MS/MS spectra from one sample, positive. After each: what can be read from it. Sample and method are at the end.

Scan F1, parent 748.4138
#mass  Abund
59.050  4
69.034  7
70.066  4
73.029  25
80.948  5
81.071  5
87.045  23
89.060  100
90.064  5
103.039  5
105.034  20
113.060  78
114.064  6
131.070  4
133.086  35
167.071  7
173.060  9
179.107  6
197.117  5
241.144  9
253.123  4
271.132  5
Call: Tentative composition C36H62NO15+. (p = 0.56). Retention time: 560 s.
Peak assignments: 271.132 C17H19O3+; 253.123 C17H17O2+; 241.144 C13H21O4+; 197.117 C11H17O3+; 179.107 C11H15O2+; 167.071 C9H11O3+; 131.070 C6H11O3+; 113.060 C6H9O2+; 105.034 C7H5O+; 103.039 C4H7O3+; 89.060 C4H9O2+; 87.045 C4H7O2+; 81.071 C6H9+; 73.029 C3H5O2+; 70.066 C4H8N+; 69.034 C4H5O+; 59.050 C3H7O+

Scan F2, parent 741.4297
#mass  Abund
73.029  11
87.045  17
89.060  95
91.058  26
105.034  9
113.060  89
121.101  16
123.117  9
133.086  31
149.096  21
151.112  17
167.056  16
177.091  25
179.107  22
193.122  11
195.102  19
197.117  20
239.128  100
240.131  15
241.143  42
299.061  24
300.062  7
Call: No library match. Formula: undetermined. By mass alone: 89.060 C4H9O2+, 87.045 C4H7O2+, 73.029 C3H5O2+. Commonly read as 89.060 (polyethylene glycol unit), though other structures fit. Retention time: 560 s.

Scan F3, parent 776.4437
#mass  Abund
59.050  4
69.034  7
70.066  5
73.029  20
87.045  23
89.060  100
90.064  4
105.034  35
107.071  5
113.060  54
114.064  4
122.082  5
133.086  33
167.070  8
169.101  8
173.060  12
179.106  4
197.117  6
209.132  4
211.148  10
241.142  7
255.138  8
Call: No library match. Formula: undetermined. By mass alone: 89.060 C4H9O2+, 87.045 C4H7O2+, 73.029 C3H5O2+. Commonly read as 89.060 (polyethylene glycol unit), though other structures fit. Retention time: 561 s.

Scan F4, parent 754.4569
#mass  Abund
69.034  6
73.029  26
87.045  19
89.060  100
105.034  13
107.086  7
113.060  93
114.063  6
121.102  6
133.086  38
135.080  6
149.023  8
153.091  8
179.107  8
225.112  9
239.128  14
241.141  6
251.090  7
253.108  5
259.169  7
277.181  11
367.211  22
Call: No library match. Tentative formulas, best first: C36H68NO15+, score 0.26. By mass alone: 89.060 C4H9O2+, 87.045 C4H7O2+, 73.029 C3H5O2+. Commonly read as 89.060 (polyethylene glycol unit), though other structures fit. Retention time: 561 s.

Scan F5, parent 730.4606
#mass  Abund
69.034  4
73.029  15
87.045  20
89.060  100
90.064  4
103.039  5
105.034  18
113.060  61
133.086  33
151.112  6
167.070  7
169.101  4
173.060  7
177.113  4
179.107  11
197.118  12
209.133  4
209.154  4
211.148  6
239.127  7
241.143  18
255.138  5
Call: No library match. Formula: undetermined. By mass alone: 103.039 C4H7O3+, 89.060 C4H9O2+, 87.045 C4H7O2+, 73.029 C3H5O2+. Commonly read as 89.060 (polyethylene glycol unit), though other structures fit. Retention time: 562 s.

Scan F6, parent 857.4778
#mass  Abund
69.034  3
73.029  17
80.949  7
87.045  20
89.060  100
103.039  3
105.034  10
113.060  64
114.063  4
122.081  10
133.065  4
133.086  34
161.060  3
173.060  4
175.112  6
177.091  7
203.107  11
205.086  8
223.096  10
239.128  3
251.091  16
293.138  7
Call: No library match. Formula: undetermined. By mass alone: 122.081 C4H12NO3+, 89.060 C4H9O2+, 87.045 C4H7O2+, 73.029 C3H5O2+. Commonly read as 89.060 (polyethylene glycol unit), though other structures fit. Retention time: 562 s.

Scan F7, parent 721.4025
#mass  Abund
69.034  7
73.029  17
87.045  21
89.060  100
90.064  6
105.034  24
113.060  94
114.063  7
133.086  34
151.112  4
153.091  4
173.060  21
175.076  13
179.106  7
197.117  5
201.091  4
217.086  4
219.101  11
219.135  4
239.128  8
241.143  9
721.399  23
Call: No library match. Tentative formulas, best first: C35H61O15+, score 0.28. By mass alone: 89.060 C4H9O2+, 87.045 C4H7O2+, 73.029 C3H5O2+. Commonly read as 89.060 (polyethylene glycol unit), though other structures fit. Retention time: 562 s.

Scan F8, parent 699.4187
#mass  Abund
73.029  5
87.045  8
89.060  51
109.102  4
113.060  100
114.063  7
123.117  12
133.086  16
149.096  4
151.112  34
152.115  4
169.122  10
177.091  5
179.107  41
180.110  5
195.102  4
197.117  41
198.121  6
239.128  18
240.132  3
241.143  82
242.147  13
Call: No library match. Formula: undetermined. By mass alone: 89.060 C4H9O2+, 87.045 C4H7O2+. Commonly read as 89.060 (polyethylene glycol unit), though other structures fit. Retention time: 562 s.

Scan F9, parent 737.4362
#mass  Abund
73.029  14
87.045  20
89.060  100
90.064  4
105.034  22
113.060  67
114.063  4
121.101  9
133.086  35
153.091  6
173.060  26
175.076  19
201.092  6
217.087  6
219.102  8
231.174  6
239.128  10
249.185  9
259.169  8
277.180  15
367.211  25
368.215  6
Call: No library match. Tentative formulas, best first: C40H66O10P+, score 0.22; C36H65O15+, score 0.08. By mass alone: 89.060 C4H9O2+, 87.045 C4H7O2+, 73.029 C3H5O2+. Commonly read as 89.060 (polyethylene glycol unit), though other structures fit. Retention time: 563 s.

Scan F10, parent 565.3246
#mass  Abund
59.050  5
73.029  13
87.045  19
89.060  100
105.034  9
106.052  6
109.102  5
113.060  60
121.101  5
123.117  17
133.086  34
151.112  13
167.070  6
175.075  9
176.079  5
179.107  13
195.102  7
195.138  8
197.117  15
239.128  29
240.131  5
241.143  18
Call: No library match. Formula: undetermined. By mass alone: 89.060 C4H9O2+, 87.045 C4H7O2+, 73.029 C3H5O2+. Commonly read as 89.060 (polyethylene glycol unit), though other structures fit. Retention time: 563 s.

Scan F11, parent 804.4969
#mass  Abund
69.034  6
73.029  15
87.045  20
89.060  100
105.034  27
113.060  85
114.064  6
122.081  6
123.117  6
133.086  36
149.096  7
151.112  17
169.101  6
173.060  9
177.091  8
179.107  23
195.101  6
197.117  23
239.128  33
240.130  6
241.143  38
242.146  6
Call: Tentative composition C43H70N3O11+. This ion alone may not settle the call. (p = 0.58). Retention time: 564 s.
Peak assignments: 241.143 C13H21O4+; 239.128 C13H19O4+; 197.117 C11H17O3+; 195.101 C11H15O3+; 179.107 C11H15O2+; 177.091 C11H13O2+; 169.101 C13H13+; 151.112 C10H15O+; 149.096 C10H13O+; 123.117 C9H15+; 122.081 C4H12NO3+; 113.060 C6H9O2+; 105.034 C7H5O+; 87.045 C4H7O2+; 73.029 C3H5O2+; 69.034 C4H5O+

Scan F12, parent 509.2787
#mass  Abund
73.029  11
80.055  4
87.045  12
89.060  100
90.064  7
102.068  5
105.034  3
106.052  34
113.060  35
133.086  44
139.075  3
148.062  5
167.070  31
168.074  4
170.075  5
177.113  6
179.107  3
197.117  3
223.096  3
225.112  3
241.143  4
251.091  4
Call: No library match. Formula: undetermined. By mass alone: 89.060 C4H9O2+, 87.045 C4H7O2+, 73.029 C3H5O2+. Commonly read as 89.060 (polyethylene glycol unit), though other structures fit. Retention time: 564 s.

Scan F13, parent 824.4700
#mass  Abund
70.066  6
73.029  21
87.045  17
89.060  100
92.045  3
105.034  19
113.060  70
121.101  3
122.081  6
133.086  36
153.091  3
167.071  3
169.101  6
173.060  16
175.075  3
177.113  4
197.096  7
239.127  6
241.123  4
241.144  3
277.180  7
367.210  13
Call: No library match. Formula: undetermined. By mass alone: 122.081 C4H12NO3+, 89.060 C4H9O2+, 87.045 C4H7O2+, 73.029 C3H5O2+, 70.066 C4H8N+. Commonly read as 89.060 (polyethylene glycol unit), though other structures fit. Retention time: 565 s.

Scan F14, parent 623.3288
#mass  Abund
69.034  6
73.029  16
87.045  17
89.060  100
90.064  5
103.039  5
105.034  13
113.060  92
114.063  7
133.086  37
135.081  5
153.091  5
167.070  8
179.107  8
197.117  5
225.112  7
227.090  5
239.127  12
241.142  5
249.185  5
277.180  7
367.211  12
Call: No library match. Tentative formulas, best first: C29H51O14+, score 0.26. By mass alone: 89.060 C4H9O2+, 87.045 C4H7O2+, 73.029 C3H5O2+. Commonly read as 89.060 (polyethylene glycol unit), though other structures fit. Retention time: 566 s.

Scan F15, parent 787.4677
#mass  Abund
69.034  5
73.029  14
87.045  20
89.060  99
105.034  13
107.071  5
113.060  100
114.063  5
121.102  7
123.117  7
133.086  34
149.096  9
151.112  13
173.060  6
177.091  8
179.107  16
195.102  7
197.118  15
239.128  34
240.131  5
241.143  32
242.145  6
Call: [M+NH4]+ of C43H63NO11; probably selamectin, COC1CC(OC2C(C)=CCC3CC(CC4(CCC(C)C(C5CCCCC5)O4)O3)OC(=O)C3C=C(C)C(=NO)C4OCC(=CC=CC2C)C34O)OC(C)C1O or a near isomer. (p = 0.82). Retention time: 566 s.
Peak assignments: 241.143 C13H21O4+; 239.128 C13H19O4+; 197.118 C11H17O3+; 195.102 C11H15O3+; 179.107 C11H15O2+; 177.091 C11H13O2+; 151.112 C10H15O+; 149.096 C10H13O+; 123.117 C9H15+; 121.102 C9H13+; 113.060 C6H9O2+; 107.071 C4H11O3+; 105.034 C7H5O+; 87.045 C4H7O2+; 73.029 C3H5O2+; 69.034 C4H5O+

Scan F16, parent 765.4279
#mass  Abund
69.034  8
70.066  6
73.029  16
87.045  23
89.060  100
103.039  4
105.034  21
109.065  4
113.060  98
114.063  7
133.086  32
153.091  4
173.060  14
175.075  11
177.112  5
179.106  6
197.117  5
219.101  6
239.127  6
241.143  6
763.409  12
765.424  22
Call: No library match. Formula: undetermined. By mass alone: 89.060 C4H9O2+, 87.045 C4H7O2+, 73.029 C3H5O2+, 70.066 C4H8N+. Commonly read as 89.060 (polyethylene glycol unit), though other structures fit. Retention time: 566 s.

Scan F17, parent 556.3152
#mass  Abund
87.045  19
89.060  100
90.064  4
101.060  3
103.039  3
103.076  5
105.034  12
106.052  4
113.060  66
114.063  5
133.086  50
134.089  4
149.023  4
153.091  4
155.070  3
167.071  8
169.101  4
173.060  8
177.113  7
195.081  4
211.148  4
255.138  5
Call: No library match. Tentative formulas, best first: C28H46NO10+, score 0.09. By mass alone: 89.060 C4H9O2+, 87.045 C4H7O2+. Commonly read as 89.060 (polyethylene glycol unit), though other structures fit. Retention time: 567 s.

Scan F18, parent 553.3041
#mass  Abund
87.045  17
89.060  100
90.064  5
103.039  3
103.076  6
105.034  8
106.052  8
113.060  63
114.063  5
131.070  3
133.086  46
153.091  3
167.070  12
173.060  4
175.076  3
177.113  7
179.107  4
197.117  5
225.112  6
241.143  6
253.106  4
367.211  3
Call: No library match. Tentative formulas, best first: C29H45O10+, score 0.12. By mass alone: 89.060 C4H9O2+, 87.045 C4H7O2+. Commonly read as 89.060 (polyethylene glycol unit), though other structures fit. Retention time: 567 s.

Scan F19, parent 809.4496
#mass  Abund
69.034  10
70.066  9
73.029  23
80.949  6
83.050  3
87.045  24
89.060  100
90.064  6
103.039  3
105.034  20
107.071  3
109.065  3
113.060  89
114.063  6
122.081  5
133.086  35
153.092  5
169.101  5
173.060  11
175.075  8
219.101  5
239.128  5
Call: Tentative composition C43H66N2NaO11+. This ion alone may not settle the call. (p = 0.77). Retention time: 567 s.
Peak assignments: 153.092 C9H13O2+; 122.081 C4H12NO3+; 113.060 C6H9O2+; 105.034 C7H5O+; 87.045 C4H7O2+; 73.029 C3H5O2+; 70.066 C4H8N+; 69.034 C4H5O+

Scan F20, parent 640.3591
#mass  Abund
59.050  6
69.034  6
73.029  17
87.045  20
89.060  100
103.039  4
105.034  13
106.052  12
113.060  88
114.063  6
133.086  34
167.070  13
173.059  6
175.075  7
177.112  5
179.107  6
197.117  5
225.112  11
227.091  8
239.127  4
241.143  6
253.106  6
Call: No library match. Formula: undetermined. By mass alone: 89.060 C4H9O2+, 87.045 C4H7O2+, 73.029 C3H5O2+, 59.050 C3H7O+. Commonly read as 89.060 (polyethylene glycol unit), though other structures fit. Retention time: 568 s.

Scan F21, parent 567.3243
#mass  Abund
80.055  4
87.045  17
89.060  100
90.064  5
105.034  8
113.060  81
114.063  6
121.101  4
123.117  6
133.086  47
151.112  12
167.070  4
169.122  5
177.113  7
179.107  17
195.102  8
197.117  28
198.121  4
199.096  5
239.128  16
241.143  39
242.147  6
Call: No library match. Formula: undetermined. By mass alone: 89.060 C4H9O2+, 87.045 C4H7O2+. Commonly read as 89.060 (polyethylene glycol unit), though other structures fit. Retention time: 568 s.

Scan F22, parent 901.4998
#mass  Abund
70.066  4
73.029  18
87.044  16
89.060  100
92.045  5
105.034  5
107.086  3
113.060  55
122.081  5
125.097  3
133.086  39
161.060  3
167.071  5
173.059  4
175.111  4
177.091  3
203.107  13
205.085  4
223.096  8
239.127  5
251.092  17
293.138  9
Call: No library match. Formula: undetermined. By mass alone: 89.060 C4H9O2+, 87.044 C4H7O2+, 73.029 C3H5O2+. Commonly read as 89.060 (polyethylene glycol unit), though other structures fit. Retention time: 568 s.

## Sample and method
Source: Theonella swinhoei
Acquired on: Q Exactive
Study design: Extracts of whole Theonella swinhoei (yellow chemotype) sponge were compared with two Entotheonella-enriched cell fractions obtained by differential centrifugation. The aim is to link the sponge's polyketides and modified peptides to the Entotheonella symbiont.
This injection: strain: yellow chemotype
Project: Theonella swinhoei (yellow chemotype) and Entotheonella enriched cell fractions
